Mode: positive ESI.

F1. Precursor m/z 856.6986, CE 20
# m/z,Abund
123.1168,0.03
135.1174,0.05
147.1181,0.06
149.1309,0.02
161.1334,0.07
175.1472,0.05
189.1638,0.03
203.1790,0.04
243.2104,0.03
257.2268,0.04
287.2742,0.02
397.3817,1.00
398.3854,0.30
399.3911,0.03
[M+NH4]+ of C53H90O7; a weak lead is CCCCCC=CCC=CCCCCCCCC(=O)OCC1OC(OC2CCC3(C)C(=CCC4C3CCC3(C)C(C(C)CCC(CC)C(C)C)CCC43)C2)C(O)C(O)C1O or something close to it. Estimated probability 0.63. Eluted at 362 s.
Annotated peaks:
  397.3817 C29H49+
  161.1334 C12H17+
  147.1181 C11H15+
Structure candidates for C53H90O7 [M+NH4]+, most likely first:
  CCCCCC=CCC=CCCCCCCCC(=O)OCC1OC(OC2CCC3(C)C(=CCC4C3CCC3(C)C(C(C)CCC(CC)C(C)C)CCC43)C2)C(O)C(O)C1O 0.63
  CCCCCC=CCC=CCCCCCCCC(=O)OC1C(O)C(CO)OC(OC2CCC3(C)C(=CCC4C3CCC3(C)C(C(C)CCC(CC)C(C)C)CCC43)C2)C1O 0.09
  other 0.28

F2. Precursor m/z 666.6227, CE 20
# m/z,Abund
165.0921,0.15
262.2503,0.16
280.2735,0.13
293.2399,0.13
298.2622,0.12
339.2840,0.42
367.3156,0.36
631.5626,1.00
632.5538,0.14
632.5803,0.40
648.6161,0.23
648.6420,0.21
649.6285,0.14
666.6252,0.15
Neutral losses: H2O to 648.6161. Eluted at 362 s.

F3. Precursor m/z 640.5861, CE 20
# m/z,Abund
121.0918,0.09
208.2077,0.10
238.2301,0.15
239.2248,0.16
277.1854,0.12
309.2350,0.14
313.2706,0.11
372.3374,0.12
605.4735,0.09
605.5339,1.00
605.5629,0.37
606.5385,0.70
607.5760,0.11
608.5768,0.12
Ion formula probably C39H78NO5+. Much of the strong signal is not assigned to this ion. Eluted at 363 s.

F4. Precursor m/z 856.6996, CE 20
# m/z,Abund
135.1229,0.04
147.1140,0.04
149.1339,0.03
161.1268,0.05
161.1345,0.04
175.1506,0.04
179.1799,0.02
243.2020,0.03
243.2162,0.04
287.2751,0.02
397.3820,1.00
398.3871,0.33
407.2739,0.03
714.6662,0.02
[M+NH4]+ of C53H90O7; a weak lead is CCCCCC=CCC=CCCCCCCCC(=O)OCC1OC(OC2CCC3(C)C(=CCC4C3CCC3(C)C(C(C)CCC(CC)C(C)C)CCC43)C2)C(O)C(O)C1O or something close to it. A better scan would help confirm this. Estimated probability 0.69. Eluted at 365 s.
Annotated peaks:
  397.3820 C29H49+
Structure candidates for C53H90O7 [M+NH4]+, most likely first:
  CCCCCC=CCC=CCCCCCCCC(=O)OCC1OC(OC2CCC3(C)C(=CCC4C3CCC3(C)C(C(C)CCC(CC)C(C)C)CCC43)C2)C(O)C(O)C1O 0.14
  other 0.86

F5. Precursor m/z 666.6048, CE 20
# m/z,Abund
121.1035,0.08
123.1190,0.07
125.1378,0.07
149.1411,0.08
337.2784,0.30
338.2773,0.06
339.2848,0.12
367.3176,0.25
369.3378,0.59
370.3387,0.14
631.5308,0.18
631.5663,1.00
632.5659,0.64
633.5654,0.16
Ion formula C41H80NO5+; adduct and structure open. Class: Glycerolipids. A better scan would help confirm this. Estimated probability 0.98. Eluted at 365 s.
Annotated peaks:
  632.5659 C40H74NO4+ loss of CH6O
  631.5663 C41H75O4+ loss of H2O + NH3
  369.3378 C23H45O3+
  337.2784 C24H35N+•

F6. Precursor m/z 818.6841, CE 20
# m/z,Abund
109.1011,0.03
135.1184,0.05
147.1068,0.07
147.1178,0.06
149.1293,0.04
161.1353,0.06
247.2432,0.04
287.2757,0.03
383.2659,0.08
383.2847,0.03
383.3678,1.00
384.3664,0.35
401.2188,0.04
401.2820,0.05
[M+NH4]+ of C50H88O7; a weak lead is CCCCCCCCCCCCCCCC(=O)OCC1OC(OC2CCC3(C)C(=CCC4C3CCC3(C)C(C(C)CCC(C)C(C)C)CCC43)C2)C(O)C(O)C1O or something close to it. Class: Steroids and steroid derivatives. A better scan would help confirm this. Estimated probability 0.69. Eluted at 366 s.
Annotated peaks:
  383.3678 C28H47+
  147.1178 C11H15+
Structure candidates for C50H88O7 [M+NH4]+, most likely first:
  CCCCCCCCCCCCCCCC(=O)OCC1OC(OC2CCC3(C)C(=CCC4C3CCC3(C)C(C(C)CCC(C)C(C)C)CCC43)C2)C(O)C(O)C1O 0.40
  other 0.60

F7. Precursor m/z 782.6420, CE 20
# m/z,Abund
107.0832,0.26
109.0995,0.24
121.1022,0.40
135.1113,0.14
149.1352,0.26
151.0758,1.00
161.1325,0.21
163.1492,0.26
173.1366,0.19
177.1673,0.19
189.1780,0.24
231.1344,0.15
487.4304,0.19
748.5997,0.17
Fragments with one fitting formula: 163.1492 C12H19+, 161.1325 C12H17+. Eluted at 366 s.

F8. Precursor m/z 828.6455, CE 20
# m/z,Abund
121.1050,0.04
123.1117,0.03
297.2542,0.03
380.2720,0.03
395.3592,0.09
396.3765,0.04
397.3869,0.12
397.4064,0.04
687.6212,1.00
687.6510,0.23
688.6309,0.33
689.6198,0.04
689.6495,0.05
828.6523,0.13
Likely formula C47H90NO8P ([M+H]+, ion C47H91NO8P+). Estimated probability 0.90. Eluted at 367 s.
Annotated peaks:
  828.6523 C47H91NO8P+ precursor
  689.6495 C45H85O4+
  689.6198 C41H86O5P+

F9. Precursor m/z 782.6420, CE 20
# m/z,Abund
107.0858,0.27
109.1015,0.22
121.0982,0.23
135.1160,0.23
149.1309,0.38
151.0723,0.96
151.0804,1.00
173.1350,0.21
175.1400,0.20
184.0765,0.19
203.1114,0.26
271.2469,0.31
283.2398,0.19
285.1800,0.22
Fragments with one fitting formula: 109.1015 C8H13+, 107.0858 C8H11+. Eluted at 367 s.

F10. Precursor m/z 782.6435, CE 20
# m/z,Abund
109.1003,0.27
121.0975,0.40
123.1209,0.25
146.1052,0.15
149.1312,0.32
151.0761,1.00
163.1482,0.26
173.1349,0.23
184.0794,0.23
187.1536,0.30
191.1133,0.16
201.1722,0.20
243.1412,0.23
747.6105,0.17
Neutral losses: H2O + NH3 to 747.6105. Fragments with one fitting formula: 163.1482 C12H19+. Eluted at 368 s.

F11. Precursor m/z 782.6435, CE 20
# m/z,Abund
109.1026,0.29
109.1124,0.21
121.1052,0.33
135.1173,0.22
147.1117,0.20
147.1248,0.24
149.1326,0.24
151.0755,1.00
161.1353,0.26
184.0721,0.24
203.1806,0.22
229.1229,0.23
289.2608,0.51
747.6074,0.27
Neutral losses: H2O + NH3 to 747.6074. Fragments with one fitting formula: 149.1326 C11H17+, 147.1248 C5H15N4O+, 109.1026 C8H13+. Eluted at 369 s.

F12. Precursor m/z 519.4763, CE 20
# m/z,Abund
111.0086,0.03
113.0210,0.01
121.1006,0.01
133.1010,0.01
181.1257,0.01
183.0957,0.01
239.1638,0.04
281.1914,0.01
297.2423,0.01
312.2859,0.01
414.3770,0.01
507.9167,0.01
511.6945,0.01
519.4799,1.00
Fragments with one fitting formula: 133.1010 C10H13+, 111.0086 C5H3O3+. Formula candidates: C34H63O3+ 0.43. Eluted at 370 s.

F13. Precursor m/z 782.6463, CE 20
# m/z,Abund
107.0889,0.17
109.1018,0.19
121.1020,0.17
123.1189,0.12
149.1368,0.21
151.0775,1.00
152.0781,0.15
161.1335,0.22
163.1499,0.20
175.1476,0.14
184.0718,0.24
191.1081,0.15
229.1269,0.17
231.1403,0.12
Fragments with one fitting formula: 161.1335 C12H17+, 109.1018 C8H13+. Eluted at 372 s.

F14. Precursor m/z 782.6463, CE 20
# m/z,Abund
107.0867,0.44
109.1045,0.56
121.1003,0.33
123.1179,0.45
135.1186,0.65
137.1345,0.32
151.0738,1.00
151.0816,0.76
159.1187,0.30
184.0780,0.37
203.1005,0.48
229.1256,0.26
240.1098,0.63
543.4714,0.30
Fragments with one fitting formula: 107.0867 C8H11+. Eluted at 373 s.

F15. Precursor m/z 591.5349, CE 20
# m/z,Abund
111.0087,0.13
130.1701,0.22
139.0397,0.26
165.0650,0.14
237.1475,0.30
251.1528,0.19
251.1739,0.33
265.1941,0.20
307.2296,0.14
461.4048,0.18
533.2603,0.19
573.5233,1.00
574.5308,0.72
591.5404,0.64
Ion formula probably C38H71O4+. Estimated probability 0.77. Eluted at 373 s.
Annotated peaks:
  591.5404 C38H71O4+ precursor
  574.5308 C38H70O3+•
  573.5233 C38H69O3+ loss of H2O
  307.2296 C19H31O3+
  139.0397 C7H7O3+
  111.0087 C5H3O3+

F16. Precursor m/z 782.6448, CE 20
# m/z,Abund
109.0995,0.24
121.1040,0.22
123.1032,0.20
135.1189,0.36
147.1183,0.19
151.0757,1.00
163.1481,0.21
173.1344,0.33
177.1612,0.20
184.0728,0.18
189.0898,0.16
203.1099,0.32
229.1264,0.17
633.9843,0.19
Fragments with one fitting formula: 163.1481 C12H19+, 147.1183 C11H15+. Eluted at 374 s.

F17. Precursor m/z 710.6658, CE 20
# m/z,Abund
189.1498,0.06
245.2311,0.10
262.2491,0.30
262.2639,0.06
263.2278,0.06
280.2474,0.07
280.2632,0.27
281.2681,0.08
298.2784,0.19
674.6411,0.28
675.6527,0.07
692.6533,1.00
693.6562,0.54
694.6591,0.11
Ion formula probably C44H88NO5+. A better scan would help confirm this. Eluted at 374 s.

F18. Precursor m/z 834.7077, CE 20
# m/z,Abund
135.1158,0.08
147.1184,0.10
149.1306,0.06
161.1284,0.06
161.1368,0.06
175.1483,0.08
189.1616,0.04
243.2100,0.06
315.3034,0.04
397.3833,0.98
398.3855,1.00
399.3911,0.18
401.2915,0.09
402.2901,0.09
Ion formula C51H94NO7+; adduct and structure open. What was isolated is the M+2 isotope of that ion. Eluted at 375 s.

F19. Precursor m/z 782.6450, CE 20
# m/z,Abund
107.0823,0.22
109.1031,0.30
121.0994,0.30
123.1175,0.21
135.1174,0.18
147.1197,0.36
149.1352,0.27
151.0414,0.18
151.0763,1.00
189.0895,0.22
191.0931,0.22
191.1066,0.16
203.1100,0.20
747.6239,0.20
Not annotated. Eluted at 376 s.

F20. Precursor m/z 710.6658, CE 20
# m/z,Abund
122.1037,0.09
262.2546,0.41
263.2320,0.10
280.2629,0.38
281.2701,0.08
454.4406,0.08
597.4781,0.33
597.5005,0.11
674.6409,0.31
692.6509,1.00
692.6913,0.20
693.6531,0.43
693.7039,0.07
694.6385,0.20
Ion formula probably C44H88NO5+. A better scan would help confirm this. Eluted at 376 s.

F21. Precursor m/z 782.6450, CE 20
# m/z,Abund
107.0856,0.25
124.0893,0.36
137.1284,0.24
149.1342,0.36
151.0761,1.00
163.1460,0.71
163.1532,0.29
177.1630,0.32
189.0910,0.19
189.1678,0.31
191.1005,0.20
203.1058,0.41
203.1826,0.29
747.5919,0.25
Fragments with one fitting formula: 107.0856 C8H11+. Eluted at 377 s.

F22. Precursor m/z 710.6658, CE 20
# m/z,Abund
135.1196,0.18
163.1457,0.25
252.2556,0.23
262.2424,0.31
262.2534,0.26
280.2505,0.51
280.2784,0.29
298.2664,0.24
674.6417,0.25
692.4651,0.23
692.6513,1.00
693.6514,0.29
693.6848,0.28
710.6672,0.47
Ion formula probably C44H88NO5+. Much of the strong signal is not assigned to this ion. Eluted at 377 s.

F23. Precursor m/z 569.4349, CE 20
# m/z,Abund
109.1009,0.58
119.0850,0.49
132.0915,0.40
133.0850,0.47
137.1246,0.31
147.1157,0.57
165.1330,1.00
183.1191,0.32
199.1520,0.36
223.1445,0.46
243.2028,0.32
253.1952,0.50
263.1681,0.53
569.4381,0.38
Ion formula probably C40H57O2+. This spectrum alone may not be enough to confirm it. Much of the strong signal is not assigned to this ion. Eluted at 377 s.

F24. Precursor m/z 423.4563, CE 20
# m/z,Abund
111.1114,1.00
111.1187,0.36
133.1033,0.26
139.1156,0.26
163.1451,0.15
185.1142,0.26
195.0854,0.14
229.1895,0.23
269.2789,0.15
Ion formula C29H59O+; adduct and structure open. Another ion of the same compound would help confirm this. Much of the strong signal is not assigned to this ion. Eluted at 378 s.

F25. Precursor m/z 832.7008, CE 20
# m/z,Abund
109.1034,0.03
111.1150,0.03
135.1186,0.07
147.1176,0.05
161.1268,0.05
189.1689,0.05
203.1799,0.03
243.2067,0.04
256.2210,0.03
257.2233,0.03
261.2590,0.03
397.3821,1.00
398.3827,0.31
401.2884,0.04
[M+NH4]+ of C51H90O7; a weak lead is Sitoindoside I, CCCCCCCCCCCCCCCC(=O)OCC1OC(OC2CCC3(C)C(=CCC4C3CCC3(C)C(C(C)CCC(CC)C(C)C)CCC43)C2)C(O)C(O)C1O or something close to it. Class: Steroids and steroid derivatives. A better scan would help confirm this. Estimated probability 0.69. Eluted at 379 s.
Annotated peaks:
  397.3821 C29H49+
  147.1176 C11H15+
Structure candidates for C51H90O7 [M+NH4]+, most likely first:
  Sitoindoside I, CCCCCCCCCCCCCCCC(=O)OCC1OC(OC2CCC3(C)C(=CCC4C3CCC3(C)C(C(C)CCC(CC)C(C)C)CCC43)C2)C(O)C(O)C1O 0.40
  CCCCCCCCCCCCCCCC(=O)OCC1OC(O)C(O)C(OC2CCC3(C)C(=CCC4C3CCC3(C)C(C(C)CCC(CC)C(C)C)CCC43)C2)C1O 0.06
  other 0.54

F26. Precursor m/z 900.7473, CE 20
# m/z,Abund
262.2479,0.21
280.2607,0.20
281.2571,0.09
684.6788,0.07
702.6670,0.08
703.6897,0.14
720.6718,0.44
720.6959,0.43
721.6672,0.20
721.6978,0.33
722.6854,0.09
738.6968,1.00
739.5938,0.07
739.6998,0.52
Probably HexCer 46:1;O4, C52H101NO10, as [M+H]+. A better scan would help confirm this. Estimated probability 0.85. Eluted at 379 s.
Annotated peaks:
  739.6998 C50H91O3+
  738.6968 C46H92NO5+
  722.6854 C49H88NO2+
  720.6718 C49H86NO2+
  702.6670 C42H88NO6+

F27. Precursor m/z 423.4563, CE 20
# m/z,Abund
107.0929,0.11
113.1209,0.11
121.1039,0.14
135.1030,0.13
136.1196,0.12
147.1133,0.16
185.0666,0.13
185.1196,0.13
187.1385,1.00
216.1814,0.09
Ion formula probably C29H59O+. Another ion of the same compound would help confirm this. Much of the strong signal is not assigned to this ion. Eluted at 379 s.

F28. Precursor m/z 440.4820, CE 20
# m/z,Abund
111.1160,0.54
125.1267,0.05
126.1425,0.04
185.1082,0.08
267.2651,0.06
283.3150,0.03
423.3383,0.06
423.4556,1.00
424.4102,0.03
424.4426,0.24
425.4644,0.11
Ion formula C29H62NO+; adduct and structure open. A better scan would help confirm this. Estimated probability 0.94. Eluted at 380 s.
Annotated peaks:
  423.4556 C29H59O+ loss of NH3

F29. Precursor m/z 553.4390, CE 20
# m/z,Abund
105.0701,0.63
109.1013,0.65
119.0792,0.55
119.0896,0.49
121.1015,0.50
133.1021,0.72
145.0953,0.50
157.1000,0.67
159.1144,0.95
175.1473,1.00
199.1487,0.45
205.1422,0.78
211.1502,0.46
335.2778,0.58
Ion formula probably C40H57O+. Much of the strong signal is not assigned to this ion. Eluted at 381 s.

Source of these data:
Listed for the study as a whole: Arabidopsis thaliana, Oryza sativa, Solanum melongena, blank sample
Instrument: Waters XEVO-G2QTOF
Study: A lipidome atlas in MS-DIAL 4 (Plants study)
Accession: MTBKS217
